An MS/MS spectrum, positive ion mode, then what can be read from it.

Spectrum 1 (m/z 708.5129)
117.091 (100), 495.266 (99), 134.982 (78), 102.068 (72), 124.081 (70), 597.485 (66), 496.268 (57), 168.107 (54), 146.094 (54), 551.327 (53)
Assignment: Unknown. It comes off at 362 s.

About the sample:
Source: Zea mays with Bacillus subtilis
Instrument: Q-Exactive
Preparation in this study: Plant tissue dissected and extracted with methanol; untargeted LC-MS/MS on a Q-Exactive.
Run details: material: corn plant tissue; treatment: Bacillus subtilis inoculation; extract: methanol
Title: Corn-Bacillus Interaction V
Tags: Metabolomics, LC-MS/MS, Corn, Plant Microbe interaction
